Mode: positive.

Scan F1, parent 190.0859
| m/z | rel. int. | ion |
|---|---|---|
| 88.0218 | 3 |  |
| 91.0542 | 100 | C7H7+ |
| 99.1072 | 3 |  |
| 105.0697 | 17 | C8H9+ |
| 162.0910 | 11 | C10H12NO+ |
Annotation: C11H12NO2+; most likely C11H11NO2 as [M+H]+. No structure assigned. Confidence 0.90. Observed at 236 s.

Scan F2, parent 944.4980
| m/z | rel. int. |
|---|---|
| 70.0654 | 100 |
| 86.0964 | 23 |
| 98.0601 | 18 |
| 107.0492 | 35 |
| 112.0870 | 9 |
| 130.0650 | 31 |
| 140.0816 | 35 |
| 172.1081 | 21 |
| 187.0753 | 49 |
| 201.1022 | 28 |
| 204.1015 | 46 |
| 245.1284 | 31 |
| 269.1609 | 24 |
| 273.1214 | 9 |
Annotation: By mass alone: 172.1081 C7H14N3O2+, 140.0816 C6H10N3O+, 130.0650 C9H8N+, 112.0870 C5H10N3+, 107.0492 C7H7O+, 98.0601 C5H8NO+, 86.0964 C5H12N+, 70.0654 C4H8N+. No confident formula. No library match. Observed at 239 s.

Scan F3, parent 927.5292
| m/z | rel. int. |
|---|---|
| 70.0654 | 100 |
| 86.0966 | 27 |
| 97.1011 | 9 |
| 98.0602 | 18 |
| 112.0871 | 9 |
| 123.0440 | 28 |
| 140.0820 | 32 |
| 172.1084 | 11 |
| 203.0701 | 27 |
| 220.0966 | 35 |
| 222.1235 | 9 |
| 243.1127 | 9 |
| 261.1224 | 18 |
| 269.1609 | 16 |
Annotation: By mass alone: 172.1084 C7H14N3O2+, 140.0820 C6H10N3O+, 123.0440 C7H7O2+, 112.0871 C5H10N3+, 98.0602 C5H8NO+, 97.1011 C7H13+, 86.0966 C5H12N+, 70.0654 C4H8N+. No confident formula. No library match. Observed at 241 s.

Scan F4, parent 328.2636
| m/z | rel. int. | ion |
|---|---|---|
| 70.0653 | 2 | C4H8N+ |
| 86.0964 | 2 | C5H12N+ |
| 93.0698 | 2 | C7H9+ |
| 95.0857 | 2 | C7H11+ |
| 105.0696 | 2 | C8H9+ |
| 147.1163 | 2 | C11H15+ |
| 157.1010 | 2 | C12H13+ |
| 162.1278 | 6 | C11H16N+ |
| 168.1377 | 2 | C10H18NO+ |
| 214.1435 | 12 |  |
| 225.1628 | 2 | C17H21+ |
| 228.1745 | 4 | C16H22N+ |
| 310.2519 | 2 | C22H32N+ |
| 328.2628 | 100 | C22H34NO+ precursor |
Annotation: Ion formula probably C22H34NO+. Confidence 0.53. Observed at 242 s.

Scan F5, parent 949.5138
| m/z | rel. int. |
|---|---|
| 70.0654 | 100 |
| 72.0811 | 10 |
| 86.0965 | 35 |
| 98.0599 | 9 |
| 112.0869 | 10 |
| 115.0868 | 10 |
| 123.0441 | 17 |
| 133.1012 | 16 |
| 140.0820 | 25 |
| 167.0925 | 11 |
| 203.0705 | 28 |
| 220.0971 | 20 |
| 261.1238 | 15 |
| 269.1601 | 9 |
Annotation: By mass alone: 167.0925 C7H11N4O+, 140.0820 C6H10N3O+, 133.1012 C10H13+, 123.0441 C7H7O2+, 115.0868 C5H11N2O+, 112.0869 C5H10N3+, 98.0599 C5H8NO+, 86.0965 C5H12N+, 72.0811 C4H10N+, 70.0654 C4H8N+. No confident formula. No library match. Observed at 243 s.

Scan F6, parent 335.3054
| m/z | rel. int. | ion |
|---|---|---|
| 70.0654 | 6 | C4H8N+ |
| 84.0808 | 6 | C5H10N+ |
| 91.0543 | 3 | C7H7+ |
| 96.0807 | 69 | C6H10N+ |
| 97.0840 | 31 |  |
| 112.0755 | 3 | C6H10NO+ |
| 114.0913 | 6 | C6H12NO+ |
| 143.1179 | 15 | C7H15N2O+ |
| 155.0853 | 4 | C12H11+ |
| 211.1807 | 5 | C12H23N2O+ |
| 229.0431 | 8 |  |
| 252.0875 | 3 |  |
| 289.0642 | 4 |  |
| 335.3063 | 100 | C21H39N2O+ precursor |
Annotation: Ion formula probably C21H39N2O+. Another ion of the same compound would help confirm this. Confidence 0.63. Observed at 247 s.

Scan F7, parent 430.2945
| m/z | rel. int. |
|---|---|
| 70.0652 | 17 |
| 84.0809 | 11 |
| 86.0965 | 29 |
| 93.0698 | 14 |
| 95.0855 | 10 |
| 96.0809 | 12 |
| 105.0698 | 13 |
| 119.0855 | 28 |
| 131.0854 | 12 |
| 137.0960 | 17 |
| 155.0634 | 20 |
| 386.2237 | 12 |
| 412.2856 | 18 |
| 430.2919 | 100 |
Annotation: By mass alone: 137.0960 C9H13O+, 131.0854 C10H11+, 119.0855 C9H11+, 105.0698 C8H9+, 96.0809 C6H10N+, 95.0855 C7H11+, 93.0698 C7H9+, 86.0965 C5H12N+, 84.0809 C5H10N+, 70.0652 C4H8N+. No confident formula. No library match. Observed at 250 s.

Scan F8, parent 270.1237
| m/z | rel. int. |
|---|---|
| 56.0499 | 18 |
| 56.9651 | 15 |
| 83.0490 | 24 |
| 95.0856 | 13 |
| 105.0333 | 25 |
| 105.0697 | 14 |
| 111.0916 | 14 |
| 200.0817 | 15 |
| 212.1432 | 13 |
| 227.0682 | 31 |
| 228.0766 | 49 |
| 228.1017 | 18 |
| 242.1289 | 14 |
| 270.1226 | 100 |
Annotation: Precursor loses CO to 242.1289, C3H6 to 228.0766. Tentative formulas, best first: C15H16N3O2+ 0.66. If right, neutral C15H15N3O2, [M+H]+. If C15H16N3O2+: main product ions: 242.1289 C14H16N3O+, 228.1017 C14H14NO2+, 228.0766 C12H10N3O2+, 200.0817 C11H10N3O+, 111.0916 C6H11N2+, 105.0697 C8H9+, 105.0333 C7H5O+, 95.0856 C7H11+, 83.0490 C5H7O+, 56.0499 C3H6N+. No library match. Observed at 252 s.

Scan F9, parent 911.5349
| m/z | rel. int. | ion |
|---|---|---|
| 70.0654 | 100 | C4H8N+ |
| 86.0966 | 38 | C5H12N+ |
| 107.0490 | 37 | C7H7O+ |
| 112.0870 | 15 | C5H10N3+ |
| 140.0817 | 34 | C6H10N3O+ |
| 168.1384 | 14 | C10H18NO+ |
| 172.1080 | 18 | C7H14N3O2+ |
| 187.0752 | 43 | C12H11O2+ |
| 204.1015 | 45 | C12H14NO2+ |
| 222.1239 | 13 | C11H16N3O2+ |
| 227.1169 | 11 | C14H15N2O+ |
| 245.1289 | 29 | C14H17N2O2+ |
| 269.1617 | 28 | C14H23NO4+• |
| 273.1236 | 12 | C15H17N2O3+ |
Annotation: Ion formula probably C45H71N10O10+. Confidence 0.57. Observed at 254 s.

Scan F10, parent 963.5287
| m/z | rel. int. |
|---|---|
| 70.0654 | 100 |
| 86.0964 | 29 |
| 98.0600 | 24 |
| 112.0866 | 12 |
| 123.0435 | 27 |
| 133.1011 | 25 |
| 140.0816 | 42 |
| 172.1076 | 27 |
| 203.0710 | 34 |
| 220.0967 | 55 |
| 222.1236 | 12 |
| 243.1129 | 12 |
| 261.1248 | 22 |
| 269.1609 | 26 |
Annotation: By mass alone: 172.1076 C7H14N3O2+, 140.0816 C6H10N3O+, 133.1011 C10H13+, 123.0435 C7H7O2+, 112.0866 C5H10N3+, 98.0600 C5H8NO+, 86.0964 C5H12N+, 70.0654 C4H8N+. No confident formula. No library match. Observed at 254 s.

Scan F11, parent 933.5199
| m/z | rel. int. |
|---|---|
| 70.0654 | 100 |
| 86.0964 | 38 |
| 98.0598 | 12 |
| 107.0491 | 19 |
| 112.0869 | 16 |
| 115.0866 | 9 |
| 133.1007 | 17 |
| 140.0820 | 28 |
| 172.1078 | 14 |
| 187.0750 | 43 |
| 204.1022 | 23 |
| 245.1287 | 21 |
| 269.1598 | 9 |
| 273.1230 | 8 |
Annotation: By mass alone: 172.1078 C7H14N3O2+, 140.0820 C6H10N3O+, 133.1007 C10H13+, 115.0866 C5H11N2O+, 112.0869 C5H10N3+, 107.0491 C7H7O+, 98.0598 C5H8NO+, 86.0964 C5H12N+, 70.0654 C4H8N+. No confident formula. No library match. Observed at 256 s.

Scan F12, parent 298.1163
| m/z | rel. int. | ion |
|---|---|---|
| 70.0653 | 2 | C4H8N+ |
| 93.0700 | 3 | C7H9+ |
| 107.0854 | 2 | C8H11+ |
| 111.1041 | 2 |  |
| 124.1118 | 7 | C8H14N+ |
| 125.1198 | 2 |  |
| 138.1276 | 14 | C9H16N+ |
| 164.1431 | 4 | C11H18N+ |
| 166.1590 | 2 | C11H20N+ |
| 210.1851 | 2 |  |
| 218.1900 | 9 | C15H24N+ |
| 250.1354 | 3 |  |
| 280.2633 | 8 |  |
| 298.1162 | 100 | C15H25BrN+ precursor |
Annotation: C15H25BrN+; most likely C15H24BrN as [M+H]+. No structure assigned. Confidence 0.74. Observed at 261 s.
Candidates for C15H24BrN [M+H]+, with the chance of each: C=C(CBr)CC(C)C=C(C=CC)N1CCCC1: 0.48; C=C1C(=CC)C(C)CC2(N)CC1CC(C)(Br)C2: 0.03; none of these: 0.49

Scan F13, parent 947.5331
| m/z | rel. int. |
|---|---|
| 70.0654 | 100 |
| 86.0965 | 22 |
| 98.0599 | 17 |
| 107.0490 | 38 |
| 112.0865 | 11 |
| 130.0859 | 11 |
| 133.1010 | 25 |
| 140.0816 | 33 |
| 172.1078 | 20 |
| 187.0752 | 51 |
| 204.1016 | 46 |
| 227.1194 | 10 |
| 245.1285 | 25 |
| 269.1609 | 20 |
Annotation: By mass alone: 172.1078 C7H14N3O2+, 140.0816 C6H10N3O+, 133.1010 C10H13+, 130.0859 C6H12NO2+, 112.0865 C5H10N3+, 107.0490 C7H7O+, 98.0599 C5H8NO+, 86.0965 C5H12N+, 70.0654 C4H8N+. No confident formula. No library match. Observed at 266 s.

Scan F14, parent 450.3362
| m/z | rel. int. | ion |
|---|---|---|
| 79.0542 | 3 | C6H7+ |
| 98.0600 | 6 | C5H8NO+ |
| 105.0698 | 5 | C8H9+ |
| 121.0884 | 3 | C8H11N+• |
| 122.0962 | 3 | C8H12N+ |
| 133.1010 | 3 | C10H13+ |
| 135.1041 | 6 | C9H13N+• |
| 136.1116 | 5 | C9H14N+ |
| 148.1119 | 13 | C10H14N+ |
| 150.1272 | 3 | C10H16N+ |
| 176.1434 | 3 | C12H18N+ |
| 390.2188 | 11 |  |
| 432.3260 | 28 | C30H42NO+ |
| 450.3365 | 100 | C30H44NO2+ precursor |
Annotation: Ion formula probably C30H44NO2+. Confidence 0.76. Observed at 267 s.

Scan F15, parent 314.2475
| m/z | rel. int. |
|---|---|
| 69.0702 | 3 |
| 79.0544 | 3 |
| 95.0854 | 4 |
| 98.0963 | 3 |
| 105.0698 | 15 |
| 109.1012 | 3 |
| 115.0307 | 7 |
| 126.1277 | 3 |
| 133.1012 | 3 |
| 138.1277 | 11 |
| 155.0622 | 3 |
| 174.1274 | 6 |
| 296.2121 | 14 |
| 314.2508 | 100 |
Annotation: By mass alone: 174.1274 C12H16N+, 138.1277 C9H16N+, 133.1012 C10H13+, 126.1277 C8H16N+, 109.1012 C8H13+, 105.0698 C8H9+, 98.0963 C6H12N+, 95.0854 C7H11+, 79.0544 C6H7+, 69.0702 C5H9+. No confident formula. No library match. Observed at 268 s.

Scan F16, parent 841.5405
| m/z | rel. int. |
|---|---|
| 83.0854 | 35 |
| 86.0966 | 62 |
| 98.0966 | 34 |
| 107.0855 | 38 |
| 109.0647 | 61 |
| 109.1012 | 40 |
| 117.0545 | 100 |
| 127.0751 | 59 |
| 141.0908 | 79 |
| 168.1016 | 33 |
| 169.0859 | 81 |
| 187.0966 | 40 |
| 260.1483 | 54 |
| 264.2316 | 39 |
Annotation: By mass alone: 169.0859 C9H13O3+, 141.0908 C8H13O2+, 127.0751 C7H11O2+, 117.0545 C5H9O3+, 109.1012 C8H13+, 109.0647 C7H9O+, 107.0855 C8H11+, 98.0966 C6H12N+, 86.0966 C5H12N+, 83.0854 C6H11+. No confident formula. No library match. Observed at 274 s.

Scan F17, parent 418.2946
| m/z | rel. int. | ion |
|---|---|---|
| 69.0700 | 8 | C5H9+ |
| 84.0806 | 7 | C5H10N+ |
| 95.0851 | 5 | C7H11+ |
| 112.1119 | 36 | C7H14N+ |
| 126.1273 | 7 | C8H16N+ |
| 128.1067 | 20 | C7H14NO+ |
| 129.0480 | 4 |  |
| 129.1380 | 8 |  |
| 168.1008 | 7 | C9H14NO2+ |
| 197.2010 | 41 |  |
| 276.2679 | 18 | C19H34N+ |
| 315.2286 | 4 |  |
| 400.2829 | 5 |  |
| 418.2930 | 100 | C25H40NO4+ precursor |
Annotation: Ion formula probably C25H40NO4+. Confidence 0.80. Observed at 281 s.

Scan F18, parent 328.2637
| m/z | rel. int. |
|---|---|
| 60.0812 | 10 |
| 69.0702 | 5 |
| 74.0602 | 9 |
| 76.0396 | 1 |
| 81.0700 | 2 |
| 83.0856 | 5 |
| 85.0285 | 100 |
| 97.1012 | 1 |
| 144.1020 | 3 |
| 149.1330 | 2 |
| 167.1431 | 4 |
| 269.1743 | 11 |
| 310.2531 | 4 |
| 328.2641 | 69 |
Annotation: By mass alone: 85.0285 C4H5O2+, 74.0602 C3H8NO+, 69.0702 C5H9+, 60.0812 C3H10N+. No confident formula. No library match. Observed at 281 s.

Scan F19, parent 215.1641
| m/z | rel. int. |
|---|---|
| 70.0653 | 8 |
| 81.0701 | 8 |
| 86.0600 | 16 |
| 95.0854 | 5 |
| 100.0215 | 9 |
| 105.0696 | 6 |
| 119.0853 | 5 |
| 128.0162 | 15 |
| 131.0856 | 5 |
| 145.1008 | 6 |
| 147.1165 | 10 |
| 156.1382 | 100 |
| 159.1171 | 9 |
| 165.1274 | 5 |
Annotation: Ion formula probably C12H23O3+. Another ion of the same compound would help confirm this. Much of the strong signal is not assigned to this ion. Observed at 290 s.

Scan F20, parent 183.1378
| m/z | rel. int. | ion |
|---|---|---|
| 67.0545 | 22 | C5H7+ |
| 69.0702 | 32 | C5H9+ |
| 71.0493 | 19 | C4H7O+ |
| 72.0810 | 27 |  |
| 81.0699 | 39 | C6H9+ |
| 85.0647 | 20 | C5H9O+ |
| 95.0854 | 21 | C7H11+ |
| 99.0804 | 13 | C6H11O+ |
| 141.0696 | 100 |  |
| 147.1169 | 23 | C11H15+ |
| 155.0854 | 47 |  |
| 165.1271 | 21 | C11H17O+ |
| 168.0932 | 16 |  |
| 183.1369 | 20 | C11H19O2+ precursor |
Annotation: Composition C11H19O2+; not identified further. Confidence 1.00. Observed at 290 s.

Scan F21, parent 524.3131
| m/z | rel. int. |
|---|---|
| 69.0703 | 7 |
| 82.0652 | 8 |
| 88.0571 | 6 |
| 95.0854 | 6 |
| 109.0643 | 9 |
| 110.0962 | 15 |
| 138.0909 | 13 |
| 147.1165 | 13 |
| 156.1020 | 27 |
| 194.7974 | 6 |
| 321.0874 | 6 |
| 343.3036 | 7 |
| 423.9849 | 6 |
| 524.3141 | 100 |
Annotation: By mass alone: 156.1020 C8H14NO2+, 147.1165 C11H15+, 138.0909 C8H12NO+, 110.0962 C7H12N+, 109.0643 C7H9O+, 95.0854 C7H11+, 82.0652 C5H8N+, 69.0703 C5H9+. No confident formula. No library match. Observed at 295 s.

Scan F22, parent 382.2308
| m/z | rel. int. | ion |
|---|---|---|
| 81.0700 | 5 | C6H9+ |
| 86.0964 | 10 | C5H12N+ |
| 128.0527 | 24 | C6H10NS+ |
| 132.1019 | 17 |  |
| 170.0972 | 4 |  |
| 182.0956 | 4 |  |
| 184.1116 | 5 | C13H14N+ |
| 234.1277 | 4 |  |
| 278.1899 | 29 | C20H24N+ |
| 289.1704 | 4 | C20H21N2+ |
| 303.1844 | 5 | C21H23N2+ |
| 322.1494 | 12 | C20H22N2S+• |
| 337.1728 | 100 | C21H25N2S+ |
| 382.2289 | 74 | C23H32N3S+ precursor |
Annotation: C23H32N3S+; most likely C23H31N3S as [M+H]+. No structure assigned. Confidence 0.86. Observed at 299 s.

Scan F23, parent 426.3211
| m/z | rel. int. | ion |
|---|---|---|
| 67.0546 | 2 |  |
| 71.0855 | 2 |  |
| 81.0701 | 4 |  |
| 84.0809 | 52 | C5H10N+ |
| 95.0854 | 6 | C7H11+ |
| 107.0852 | 2 |  |
| 109.1014 | 3 |  |
| 121.1011 | 3 |  |
| 130.0862 | 100 | C6H12NO2+ |
| 135.1163 | 2 |  |
| 149.1321 | 4 |  |
| 221.1373 | 2 |  |
| 361.2293 | 2 |  |
| 426.3230 | 46 | C24H44NO5+ precursor |
Annotation: Ion formula probably C24H44NO5+. Confidence 0.78. Observed at 307 s.

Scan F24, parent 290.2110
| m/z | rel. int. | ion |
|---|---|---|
| 56.0499 | 5 | C3H6N+ |
| 57.0703 | 7 | C4H9+ |
| 58.0655 | 6 | C3H8N+ |
| 67.0546 | 9 | C5H7+ |
| 71.0857 | 4 |  |
| 74.0603 | 12 | C3H8NO+ |
| 81.0700 | 26 | C6H9+ |
| 88.0756 | 14 | C4H10NO+ |
| 105.0698 | 62 | C8H9+ |
| 118.0860 | 6 | C5H12NO2+ |
| 122.0963 | 100 | C8H12N+ |
| 123.1168 | 41 | C9H15+ |
| 133.1009 | 4 | C10H13+ |
| 242.2477 | 50 |  |
Annotation: C18H28NO2+; most likely C18H27NO2 as [M+H]+. No structure assigned. Confidence 0.83. Observed at 309 s.

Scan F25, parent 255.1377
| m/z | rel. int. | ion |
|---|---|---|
| 91.0542 | 7 | C7H7+ |
| 129.0697 | 7 | C10H9+ |
| 131.0858 | 6 | C10H11+ |
| 141.0699 | 6 | C11H9+ |
| 143.0856 | 6 | C11H11+ |
| 167.0856 | 8 | C13H11+ |
| 181.1010 | 8 | C14H13+ |
| 195.1167 | 19 | C15H15+ |
| 209.1165 | 9 |  |
| 209.1326 | 16 | C16H17+ |
| 219.1174 | 9 | C17H15+ |
| 227.1429 | 14 | C16H19O+ |
| 237.1284 | 22 |  |
| 255.1377 | 100 | C17H19O2+ precursor |
Annotation: Composition C17H19O2+; not identified further. Confidence 1.00. Observed at 313 s.

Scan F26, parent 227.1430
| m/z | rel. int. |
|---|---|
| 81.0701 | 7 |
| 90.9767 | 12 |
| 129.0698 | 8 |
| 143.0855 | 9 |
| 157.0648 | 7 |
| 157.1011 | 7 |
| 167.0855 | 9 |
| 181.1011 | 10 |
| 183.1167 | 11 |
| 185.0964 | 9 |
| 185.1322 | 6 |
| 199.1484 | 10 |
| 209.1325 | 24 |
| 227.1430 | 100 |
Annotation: Precursor loses H2O to 209.1325, CO to 199.1484, C3H6 to 185.0964, C2H6O to 181.1011. By mass alone: 157.1011 C12H13+, 143.0855 C11H11+, 129.0698 C10H9+, 81.0701 C6H9+. No confident formula. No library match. Observed at 313 s.

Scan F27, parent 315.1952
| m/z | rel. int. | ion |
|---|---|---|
| 67.0545 | 24 | C5H7+ |
| 69.0700 | 21 | C5H9+ |
| 79.0543 | 22 | C6H7+ |
| 91.0542 | 26 | C7H7+ |
| 95.0491 | 40 | C6H7O+ |
| 97.0647 | 30 | C6H9O+ |
| 105.0697 | 21 | C8H9+ |
| 109.0648 | 67 | C7H9O+ |
| 113.0596 | 34 | C6H9O2+ |
| 149.0963 | 23 | C10H13O+ |
| 187.1116 | 22 | C13H15O+ |
| 297.1848 | 23 | C20H25O2+ |
| 297.2173 | 88 |  |
| 315.1940 | 100 | C20H27O3+ precursor |
Annotation: Composition C20H27O3+; not identified further. Confidence 1.00. Observed at 317 s.

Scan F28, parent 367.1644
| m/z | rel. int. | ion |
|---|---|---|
| 51.0596 | 6 |  |
| 86.9321 | 6 |  |
| 102.0371 | 6 |  |
| 107.0856 | 9 | C8H11+ |
| 131.0855 | 12 | C10H11+ |
| 145.1009 | 16 | C11H13+ |
| 158.8994 | 7 |  |
| 159.1169 | 11 | C12H15+ |
| 185.1327 | 10 | C14H17+ |
| 219.0992 | 16 | C11H16NaO3+ |
| 281.1718 | 8 | C14H26NaO4+ |
| 331.1875 | 100 | C18H28NaO4+ |
| 345.0031 | 7 |  |
| 367.1656 | 18 | C18H29ClNaO4+ precursor |
Annotation: Ion formula probably C18H29ClNaO4+. Confidence 0.75. Observed at 324 s.

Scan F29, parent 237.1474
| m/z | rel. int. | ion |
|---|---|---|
| 69.0701 | 15 | C5H9+ |
| 81.0700 | 23 | C6H9+ |
| 93.0700 | 14 | C7H9+ |
| 95.0856 | 21 | C7H11+ |
| 107.0855 | 20 | C8H11+ |
| 109.1013 | 18 | C8H13+ |
| 121.0648 | 17 | C8H9O+ |
| 121.1011 | 14 | C9H13+ |
| 123.1167 | 18 | C9H15+ |
| 135.1166 | 22 | C10H15+ |
| 177.1271 | 22 | C12H17O+ |
| 195.1376 | 100 | C12H19O2+ |
| 205.1214 | 17 | C13H17O2+ |
| 237.1476 | 92 | C14H21O3+ precursor |
Annotation: Ion formula probably C14H21O3+. Another ion of the same compound would help confirm this. Confidence 0.58. Observed at 325 s.

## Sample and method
Source given for the study: environmental samples
MS platform: Q Exactive
This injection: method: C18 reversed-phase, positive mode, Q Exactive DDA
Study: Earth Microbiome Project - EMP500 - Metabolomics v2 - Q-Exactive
